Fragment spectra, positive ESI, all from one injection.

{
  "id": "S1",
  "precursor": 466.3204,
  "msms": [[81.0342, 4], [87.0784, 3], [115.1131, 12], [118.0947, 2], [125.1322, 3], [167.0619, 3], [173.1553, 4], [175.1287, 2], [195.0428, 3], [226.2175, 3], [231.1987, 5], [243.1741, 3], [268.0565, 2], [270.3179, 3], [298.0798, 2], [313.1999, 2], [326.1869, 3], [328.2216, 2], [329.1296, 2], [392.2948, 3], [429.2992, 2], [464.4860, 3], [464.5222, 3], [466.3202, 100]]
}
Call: By mass alone: 173.1553 C10H21O2+, 125.1322 C9H17+. Retention 476 s.

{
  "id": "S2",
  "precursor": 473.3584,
  "msms": [[87.0408, 20], [101.0937, 11], [115.0775, 18], [115.1125, 53, "C7H15O+"], [117.0901, 100, "C6H13O2+"], [121.0140, 11], [129.0549, 14, "C6H9O3+"], [157.1267, 9], [158.1161, 13], [170.1503, 12], [175.1301, 17], [188.1328, 17], [199.1378, 9], [201.1640, 10, "C15H21+"], [229.1526, 9], [233.0524, 9], [233.1796, 15], [288.2681, 9], [291.2137, 9], [307.9648, 8], [358.7592, 8], [367.2653, 11], [379.1998, 14], [409.3016, 14], [415.3169, 7, "C27H43O3+ loss of C3H6O"], [425.3148, 8], [457.3697, 9], [471.3567, 7]]
}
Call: Ion formula probably C30H49O4+. This scan alone may not settle the call. Estimated probability 0.58. Retention 484 s.

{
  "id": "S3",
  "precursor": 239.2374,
  "msms": [[84.9966, 5], [85.1006, 100, "C6H13+"], [95.0855, 73, "C7H11+"], [96.0891, 30], [97.1015, 34, "C7H13+"], [109.1013, 91, "C8H13+"], [114.0563, 20], [123.1120, 36], [151.1493, 43, "C11H19+ loss of C5H12O"], [158.9813, 37], [200.1818, 5]]
}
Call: Tentatively the lipid FOH 16:2 (C16H30O, [M+H]+). Estimated probability 0.52. Retention 460 s.

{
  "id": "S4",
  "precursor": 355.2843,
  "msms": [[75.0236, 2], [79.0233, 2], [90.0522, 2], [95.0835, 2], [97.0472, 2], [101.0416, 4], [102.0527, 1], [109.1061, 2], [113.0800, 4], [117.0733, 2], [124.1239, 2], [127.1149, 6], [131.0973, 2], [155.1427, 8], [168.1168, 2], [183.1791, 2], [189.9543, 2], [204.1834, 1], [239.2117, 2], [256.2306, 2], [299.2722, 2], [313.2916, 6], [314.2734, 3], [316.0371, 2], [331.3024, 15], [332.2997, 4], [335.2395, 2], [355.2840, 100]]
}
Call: Ion formula C21H39O4+; adduct and structure open. Another ion of the same compound would help confirm this. Retention 457 s.

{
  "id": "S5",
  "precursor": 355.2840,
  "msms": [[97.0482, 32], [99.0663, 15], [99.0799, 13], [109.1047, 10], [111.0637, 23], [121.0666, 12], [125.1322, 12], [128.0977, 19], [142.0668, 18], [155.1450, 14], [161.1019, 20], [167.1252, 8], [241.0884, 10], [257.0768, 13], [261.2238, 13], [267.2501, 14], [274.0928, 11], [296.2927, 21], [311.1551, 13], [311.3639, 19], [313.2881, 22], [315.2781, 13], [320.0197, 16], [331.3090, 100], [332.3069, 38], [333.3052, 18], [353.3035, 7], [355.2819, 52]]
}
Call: Ion formula C21H39O4+; adduct and structure open. Another ion of the same compound would help confirm this. Retention 459 s.

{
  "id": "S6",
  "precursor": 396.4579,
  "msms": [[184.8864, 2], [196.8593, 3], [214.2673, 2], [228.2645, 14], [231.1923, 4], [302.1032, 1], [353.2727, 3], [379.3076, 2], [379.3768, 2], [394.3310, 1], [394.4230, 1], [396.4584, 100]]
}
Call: Ion formula probably C27H58N+. This scan alone may not settle the call. Retention 482 s.

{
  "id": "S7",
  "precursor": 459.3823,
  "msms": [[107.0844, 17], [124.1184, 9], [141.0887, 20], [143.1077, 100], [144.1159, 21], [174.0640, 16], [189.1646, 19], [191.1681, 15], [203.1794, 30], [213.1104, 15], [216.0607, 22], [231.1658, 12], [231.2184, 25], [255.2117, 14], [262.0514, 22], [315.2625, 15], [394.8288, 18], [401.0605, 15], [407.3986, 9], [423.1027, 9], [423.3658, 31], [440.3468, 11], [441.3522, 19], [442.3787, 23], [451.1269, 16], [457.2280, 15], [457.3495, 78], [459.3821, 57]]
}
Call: Ion formula probably C30H51O3+. Retention 480 s.

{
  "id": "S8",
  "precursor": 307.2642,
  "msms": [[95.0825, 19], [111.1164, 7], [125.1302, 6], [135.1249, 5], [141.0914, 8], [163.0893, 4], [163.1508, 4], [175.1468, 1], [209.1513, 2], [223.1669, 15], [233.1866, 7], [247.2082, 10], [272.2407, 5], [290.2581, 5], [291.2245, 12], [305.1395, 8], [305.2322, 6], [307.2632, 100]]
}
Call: Ion formula C20H35O2+; adduct and structure open. This scan alone may not settle the call. Retention 457 s.

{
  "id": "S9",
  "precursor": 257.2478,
  "msms": [[83.0479, 1, "C5H7O+"], [83.0837, 1, "C6H11+"], [85.1000, 3, "C6H13+"], [89.0603, 3], [93.0712, 1, "C7H9+"], [97.0643, 2, "C6H9O+"], [101.0589, 1, "C5H9O2+"], [103.0758, 2, "C5H11O2+"], [109.1035, 4], [113.1001, 1], [117.0763, 1], [117.0924, 3, "C6H13O2+"], [117.1302, 1], [125.0972, 1, "C8H13O+"], [131.1031, 2], [139.1123, 3, "C9H15O+"], [141.9823, 1], [145.1200, 2], [149.1312, 1], [177.1700, 1], [187.1656, 3], [201.1839, 3, "C12H25O2+ loss of C4H8"], [205.1938, 1, "C15H25+ loss of CH8O2"], [214.1772, 1], [219.2150, 1], [239.2355, 1, "C16H31O+ loss of H2O"], [255.2263, 1], [257.2471, 100, "C16H33O2+ (precursor)"]]
}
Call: Ion formula C16H33O2+; adduct and structure open. Class: Fatty Acyls. Estimated probability 0.96. Retention 458 s.
Chance of each structure for C16H32O2 [M+H]+: 0.24 Methyl pentadecanoate, CCCCCCCCCCCCCCC(=O)OC; 0.04 Butyl laurate, CCCCCCCCCCCC(=O)OCCCC; 0.04 Palmitic acid, CCCCCCCCCCCCCCCC(=O)O; 0.03 9,13-dimethyltetradecanoic acid, CC(C)CCCC(C)CCCCCCCC(=O)O; 0.65 other

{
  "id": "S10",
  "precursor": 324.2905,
  "msms": [[97.0587, 9], [98.9863, 16], [99.0774, 7], [99.1204, 10], [109.1035, 10], [111.0816, 9, "C7H11O+"], [111.1183, 12, "C8H15+"], [113.1329, 7, "C8H17+"], [125.0914, 7], [129.0905, 8, "C7H13O2+"], [135.1166, 10, "C10H15+"], [139.0767, 7, "C8H11O2+"], [142.1272, 11], [149.1339, 7, "C11H17+"], [163.1504, 17], [165.1640, 10, "C12H21+"], [167.1248, 9], [171.1375, 11, "C10H19O2+"], [199.2055, 14, "C13H27O+"], [213.1874, 8], [223.2070, 12, "C15H27O+"], [239.1613, 8], [240.8392, 8], [247.2426, 16, "C18H31+ loss of C2H7NO2"], [265.2510, 100, "C18H33O+ loss of C2H5NO"], [266.2489, 10, "C17H32NO+ loss of C3H6O"], [283.2682, 43], [284.2752, 9]]
}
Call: Ion formula probably C20H38NO2+. Estimated probability 0.82. Retention 467 s.

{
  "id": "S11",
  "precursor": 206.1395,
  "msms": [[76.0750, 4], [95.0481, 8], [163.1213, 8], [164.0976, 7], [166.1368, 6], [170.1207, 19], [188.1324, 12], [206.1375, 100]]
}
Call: Ion formula C9H20NO4+; adduct and structure open. This scan alone may not settle the call. Retention 483 s.

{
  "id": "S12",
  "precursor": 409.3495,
  "msms": [[95.0849, 44, "C7H11+"], [109.1004, 61, "C8H13+"], [121.1009, 39, "C9H13+"], [123.1154, 23, "C9H15+"], [125.1320, 17, "C9H17+"], [137.1344, 19], [149.1322, 71, "C11H17+"], [163.1476, 42, "C12H19+"], [187.1545, 22], [189.1625, 22, "C14H21+"], [191.1788, 100, "C14H23+"], [203.1800, 24, "C15H23+"], [205.1933, 70, "C15H25+"], [215.1871, 27], [217.1988, 65], [219.2116, 45, "C16H27+"], [226.1753, 23], [229.2012, 23], [231.2092, 36, "C17H27+"], [245.2214, 23], [257.2249, 84, "C19H29+"], [271.2416, 54, "C20H31+"], [272.2464, 51], [297.2516, 21], [313.2906, 35, "C23H37+ loss of C6H8O"], [315.3039, 17, "C23H39+ loss of C6H6O"], [348.2195, 20], [386.2176, 19]]
}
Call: Ion formula probably C29H45O+. This scan alone may not settle the call. Estimated probability 0.80. Retention 471 s.

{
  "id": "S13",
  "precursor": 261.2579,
  "msms": [[83.0890, 11], [93.0696, 9, "C7H9+"], [95.0864, 35, "C7H11+"], [97.1135, 14], [107.0849, 8, "C8H11+"], [109.1016, 17, "C8H13+"], [111.1173, 26, "C8H15+"], [123.1200, 10], [125.1355, 19], [135.1177, 24, "C10H15+"], [137.1333, 46, "C10H17+"], [138.1382, 7], [149.1310, 11, "C11H17+"], [150.1386, 16], [151.1453, 29], [152.1548, 9], [163.1489, 17, "C12H19+ loss of C7H14"], [165.1630, 21, "C12H21+ loss of C7H12"], [165.1772, 12], [166.1644, 14], [177.1620, 34, "C13H21+ loss of C6H12"], [179.1762, 27], [180.1873, 7], [191.1812, 27, "C14H23+ loss of C5H10"], [192.1840, 8], [205.1936, 41, "C15H25+ loss of C4H8"], [206.2043, 11], [261.2580, 100, "C19H33+ (precursor)"]]
}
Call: Ion formula probably C19H33+. Estimated probability 0.84. Retention 463 s.

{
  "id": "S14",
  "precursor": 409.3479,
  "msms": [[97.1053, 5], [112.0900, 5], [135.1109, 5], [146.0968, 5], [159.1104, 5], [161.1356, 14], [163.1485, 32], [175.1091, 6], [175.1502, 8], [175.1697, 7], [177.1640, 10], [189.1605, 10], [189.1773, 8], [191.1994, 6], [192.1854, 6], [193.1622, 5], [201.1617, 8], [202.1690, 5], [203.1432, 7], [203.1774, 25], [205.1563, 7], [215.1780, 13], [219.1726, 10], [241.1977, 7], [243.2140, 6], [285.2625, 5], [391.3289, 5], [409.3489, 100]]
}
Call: Ion formula probably C29H45O+. This scan alone may not settle the call. Retention 465 s.

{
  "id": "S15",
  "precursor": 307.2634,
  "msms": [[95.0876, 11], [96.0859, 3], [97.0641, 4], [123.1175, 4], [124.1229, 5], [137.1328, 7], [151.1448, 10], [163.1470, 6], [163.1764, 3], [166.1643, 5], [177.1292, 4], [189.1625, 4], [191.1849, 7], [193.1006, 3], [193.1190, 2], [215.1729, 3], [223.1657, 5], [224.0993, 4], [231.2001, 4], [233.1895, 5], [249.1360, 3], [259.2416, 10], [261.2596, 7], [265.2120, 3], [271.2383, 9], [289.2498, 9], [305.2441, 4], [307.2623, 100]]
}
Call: Ion formula C20H35O2+; adduct and structure open. Retention 453 s.

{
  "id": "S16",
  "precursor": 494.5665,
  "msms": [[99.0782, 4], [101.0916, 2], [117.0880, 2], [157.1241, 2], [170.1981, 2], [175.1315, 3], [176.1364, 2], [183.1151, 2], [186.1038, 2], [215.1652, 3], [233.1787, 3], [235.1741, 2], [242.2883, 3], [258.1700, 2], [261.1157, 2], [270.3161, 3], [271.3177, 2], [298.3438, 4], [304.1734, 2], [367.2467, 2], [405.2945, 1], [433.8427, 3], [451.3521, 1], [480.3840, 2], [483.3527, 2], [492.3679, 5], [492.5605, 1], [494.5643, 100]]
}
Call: Ion formula probably C34H72N+. Retention 469 s.

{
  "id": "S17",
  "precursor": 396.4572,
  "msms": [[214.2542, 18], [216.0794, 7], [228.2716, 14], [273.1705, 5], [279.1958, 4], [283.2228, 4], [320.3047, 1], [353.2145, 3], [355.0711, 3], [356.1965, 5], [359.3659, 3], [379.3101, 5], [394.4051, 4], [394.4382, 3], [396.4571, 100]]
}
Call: Ion formula probably C27H58N+. This scan alone may not settle the call. Retention 483 s.

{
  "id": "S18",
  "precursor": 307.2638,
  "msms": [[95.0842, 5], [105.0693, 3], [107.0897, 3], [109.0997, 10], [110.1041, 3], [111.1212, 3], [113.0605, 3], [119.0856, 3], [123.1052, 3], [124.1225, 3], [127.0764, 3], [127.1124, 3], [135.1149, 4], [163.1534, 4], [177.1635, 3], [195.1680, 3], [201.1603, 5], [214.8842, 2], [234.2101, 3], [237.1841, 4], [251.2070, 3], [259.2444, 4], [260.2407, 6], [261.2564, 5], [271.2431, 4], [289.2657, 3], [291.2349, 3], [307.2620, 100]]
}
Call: Ion formula probably C20H35O2+. Retention 456 s.

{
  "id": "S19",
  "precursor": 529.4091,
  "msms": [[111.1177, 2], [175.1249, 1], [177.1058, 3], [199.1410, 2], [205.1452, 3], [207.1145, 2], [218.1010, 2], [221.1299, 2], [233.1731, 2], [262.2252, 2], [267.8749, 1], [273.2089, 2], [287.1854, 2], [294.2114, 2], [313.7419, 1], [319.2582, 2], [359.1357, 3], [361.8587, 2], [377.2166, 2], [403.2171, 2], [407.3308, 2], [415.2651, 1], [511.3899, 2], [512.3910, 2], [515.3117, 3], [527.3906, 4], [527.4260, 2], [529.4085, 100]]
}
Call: Ion formula probably C28H58NaO7+. Another ion of the same compound would help confirm this. Retention 479 s.

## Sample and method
Species: Homo sapiens
MS platform: maXis
Preparation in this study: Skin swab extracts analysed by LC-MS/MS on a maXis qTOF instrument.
Material: skin swab extract
Dataset: skin swabs
Tags: skin swabs, lesions
